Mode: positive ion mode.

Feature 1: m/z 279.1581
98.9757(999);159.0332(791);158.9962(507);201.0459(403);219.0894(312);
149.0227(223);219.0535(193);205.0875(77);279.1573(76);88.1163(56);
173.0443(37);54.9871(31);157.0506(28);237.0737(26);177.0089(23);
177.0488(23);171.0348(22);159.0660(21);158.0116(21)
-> Probably not a sample metabolite as such: calcium adduct ion, CaC10H27N2O4+. Confidence 0.73. Observed at 3.4 min.

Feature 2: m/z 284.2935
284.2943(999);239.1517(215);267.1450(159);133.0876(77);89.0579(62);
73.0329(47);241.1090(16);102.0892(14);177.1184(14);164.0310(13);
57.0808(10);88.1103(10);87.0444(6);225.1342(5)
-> Best ion formula, uncertain: C18H38NO+. Observed at 3.4 min.

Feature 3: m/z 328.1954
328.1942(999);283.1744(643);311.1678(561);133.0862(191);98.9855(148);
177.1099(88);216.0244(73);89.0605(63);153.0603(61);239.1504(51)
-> Mass differences fit CH3NO to 283.1744. By mass alone: 89.0605 C4H9O2+. No confident formula. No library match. Observed at 3.4 min.

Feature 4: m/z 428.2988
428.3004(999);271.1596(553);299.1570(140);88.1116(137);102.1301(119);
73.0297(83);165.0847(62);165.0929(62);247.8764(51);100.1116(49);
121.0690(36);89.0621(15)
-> By mass alone: 100.1116 C6H14N+, 88.1116 C5H14N+. No confident formula. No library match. Observed at 3.4 min.

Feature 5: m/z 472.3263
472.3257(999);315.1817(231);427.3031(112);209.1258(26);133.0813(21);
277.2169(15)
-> Tentative formulas, best first: C25H46NO7+ (score 0.39, explains 88%). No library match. Observed at 3.4 min.

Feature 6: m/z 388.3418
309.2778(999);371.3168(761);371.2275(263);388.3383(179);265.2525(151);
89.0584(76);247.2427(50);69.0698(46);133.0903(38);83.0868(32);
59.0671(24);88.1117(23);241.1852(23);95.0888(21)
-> Mass differences fit NH3 to 371.3168. Tentative formulas, best first: C22H46NO4+ (score 0.83, explains 42%). The first would be C22H42O4 as [M+NH4]+. Under C22H46NO4+: peaks explained: 371.3168 C22H43O4+, 309.2778 C20H37O2+, 69.0698 C5H9+. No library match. Observed at 3.5 min.

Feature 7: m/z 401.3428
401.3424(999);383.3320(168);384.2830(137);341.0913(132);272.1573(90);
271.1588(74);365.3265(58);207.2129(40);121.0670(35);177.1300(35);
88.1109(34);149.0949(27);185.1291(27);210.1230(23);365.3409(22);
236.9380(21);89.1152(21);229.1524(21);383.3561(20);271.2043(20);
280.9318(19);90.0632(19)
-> Mass differences fit H2O to 383.3320. No confident formula. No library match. Observed at 3.6 min.

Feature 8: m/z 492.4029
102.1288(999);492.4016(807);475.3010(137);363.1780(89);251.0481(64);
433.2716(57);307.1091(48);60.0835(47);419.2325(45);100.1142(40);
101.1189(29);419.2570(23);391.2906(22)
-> By mass alone: 102.1288 C6H16N+. Tentative formulas, best first: C30H54NO4+ (score 0.23, explains 36%). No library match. Observed at 3.7 min.

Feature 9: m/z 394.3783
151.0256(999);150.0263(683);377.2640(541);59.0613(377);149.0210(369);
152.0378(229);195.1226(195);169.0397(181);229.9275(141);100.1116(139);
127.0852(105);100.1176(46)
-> By mass alone: 100.1116 C6H14N+, 59.0613 C2H7N2+. No confident formula. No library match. Observed at 3.8 min.

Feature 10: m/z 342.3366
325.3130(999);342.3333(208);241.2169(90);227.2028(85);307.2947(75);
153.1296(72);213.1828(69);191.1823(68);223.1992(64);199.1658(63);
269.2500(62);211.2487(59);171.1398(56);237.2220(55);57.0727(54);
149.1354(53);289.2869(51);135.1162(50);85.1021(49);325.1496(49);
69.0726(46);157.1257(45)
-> Best ion formula, uncertain: C21H44NO2+. A better scan would help confirm this. Observed at 4.0 min.

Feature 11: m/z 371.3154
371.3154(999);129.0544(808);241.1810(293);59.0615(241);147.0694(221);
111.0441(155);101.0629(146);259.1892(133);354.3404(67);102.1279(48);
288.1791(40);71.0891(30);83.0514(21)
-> Best ion formula, uncertain: C22H43O4+. The call may need more than this one scan. Confidence 0.78. Observed at 4.1 min.
Peak formulas, by exact mass: 111.0441: C6H7O2+ | 129.0544: C6H9O3+ | 241.1810: C14H25O3+ | 259.1892: C14H27O4+ | 371.3154: C22H43O4+ precursor
Candidates for C22H42O4 [M+H]+, with the chance of each: Di(2-ethylhexyl) adipate, CCCCC(CC)COC(=O)CCCCC(=O)OCC(CC)CCCC (0.44) | Dioctyl adipate, CCCCCCCCOC(=O)CCCCC(=O)OCCCCCCCC (0.08) | 6-hexadecoxy-6-oxohexanoic acid, CCCCCCCCCCCCCCCCOC(=O)CCCCC(=O)O (0.03) | other (0.45)

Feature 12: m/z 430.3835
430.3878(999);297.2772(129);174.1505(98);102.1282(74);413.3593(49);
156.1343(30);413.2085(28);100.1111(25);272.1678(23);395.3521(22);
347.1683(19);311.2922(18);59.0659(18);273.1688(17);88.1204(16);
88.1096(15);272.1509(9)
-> Mass differences fit NH3 to 413.3593. By mass alone: 102.1282 C6H16N+, 100.1111 C6H14N+. No confident formula. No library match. Observed at 4.1 min.

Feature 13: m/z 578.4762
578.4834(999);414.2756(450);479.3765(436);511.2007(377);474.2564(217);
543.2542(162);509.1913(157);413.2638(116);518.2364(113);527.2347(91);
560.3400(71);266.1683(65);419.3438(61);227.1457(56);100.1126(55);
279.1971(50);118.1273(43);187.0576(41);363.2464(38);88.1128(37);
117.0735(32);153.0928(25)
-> By mass alone: 100.1126 C6H14N+, 88.1128 C5H14N+. No confident formula. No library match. Observed at 4.2 min.

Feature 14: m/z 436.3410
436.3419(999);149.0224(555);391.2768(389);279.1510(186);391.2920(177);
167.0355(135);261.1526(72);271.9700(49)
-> The ion is C26H46NO4+. A better scan would help confirm this. Observed at 4.4 min.

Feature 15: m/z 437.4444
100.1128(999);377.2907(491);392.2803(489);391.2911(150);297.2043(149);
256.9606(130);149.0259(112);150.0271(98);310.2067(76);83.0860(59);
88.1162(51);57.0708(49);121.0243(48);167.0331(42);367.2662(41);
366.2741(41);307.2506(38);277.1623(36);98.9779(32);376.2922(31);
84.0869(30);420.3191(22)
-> By mass alone: 100.1128 C6H14N+, 83.0860 C6H11+. No confident formula. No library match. Observed at 4.5 min.

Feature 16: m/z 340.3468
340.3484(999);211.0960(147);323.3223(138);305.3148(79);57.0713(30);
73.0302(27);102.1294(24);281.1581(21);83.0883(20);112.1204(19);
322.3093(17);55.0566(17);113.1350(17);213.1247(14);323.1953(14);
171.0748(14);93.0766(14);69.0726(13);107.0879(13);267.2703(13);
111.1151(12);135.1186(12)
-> Mass differences fit NH3 to 323.3223. No confident formula. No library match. Observed at 4.5 min.

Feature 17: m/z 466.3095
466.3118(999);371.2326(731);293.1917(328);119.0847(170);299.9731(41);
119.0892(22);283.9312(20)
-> Best ion formula, uncertain: C24H45NNaO6+. This ion alone may not settle the call. Observed at 4.6 min.

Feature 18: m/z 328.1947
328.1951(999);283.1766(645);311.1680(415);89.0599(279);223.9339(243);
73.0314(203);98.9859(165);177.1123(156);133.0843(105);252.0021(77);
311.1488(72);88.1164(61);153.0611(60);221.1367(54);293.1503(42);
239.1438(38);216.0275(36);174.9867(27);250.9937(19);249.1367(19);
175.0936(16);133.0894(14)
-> Mass differences fit NH3 to 311.1680. Tentative formulas, best first: C13H30NO8+ (score 0.67, explains 39%). The first would be C13H26O8 as [M+NH4]+. Under C13H30NO8+: fragment formulas: 311.1680 C13H27O8+, 283.1766 C12H27O7+, 177.1123 C8H17O4+, 89.0599 C4H9O2+. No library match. Observed at 4.6 min.

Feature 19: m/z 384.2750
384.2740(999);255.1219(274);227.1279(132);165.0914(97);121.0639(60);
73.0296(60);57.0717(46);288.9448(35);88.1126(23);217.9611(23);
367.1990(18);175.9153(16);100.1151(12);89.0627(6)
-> By mass alone: 88.1126 C5H14N+. Tentative formulas, best first: C21H38NO5+ (score 0.41, explains 56%). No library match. Observed at 4.7 min.

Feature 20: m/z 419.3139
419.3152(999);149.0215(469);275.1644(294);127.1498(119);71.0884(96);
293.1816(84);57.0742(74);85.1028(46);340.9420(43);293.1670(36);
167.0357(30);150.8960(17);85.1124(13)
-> The ion is C26H43O4+. A better scan would help confirm this. Observed at 4.7 min.

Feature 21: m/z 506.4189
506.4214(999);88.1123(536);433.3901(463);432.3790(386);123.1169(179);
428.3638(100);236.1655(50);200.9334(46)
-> By mass alone: 123.1169 C9H15+, 88.1123 C5H14N+. No confident formula. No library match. Observed at 4.8 min.

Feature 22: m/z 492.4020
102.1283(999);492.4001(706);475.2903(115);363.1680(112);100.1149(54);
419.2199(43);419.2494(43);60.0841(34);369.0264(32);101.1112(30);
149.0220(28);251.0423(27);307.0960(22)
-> By mass alone: 102.1283 C6H16N+. Tentative formulas, best first: C30H54NO4+ (score 0.20, explains 31%). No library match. Observed at 4.8 min.

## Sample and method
Organism or sample type: Homo sapiens
Material: subcutaneous adipose tissue
Method: QTOF positive mode
Treatment: before acute exercise
Dataset: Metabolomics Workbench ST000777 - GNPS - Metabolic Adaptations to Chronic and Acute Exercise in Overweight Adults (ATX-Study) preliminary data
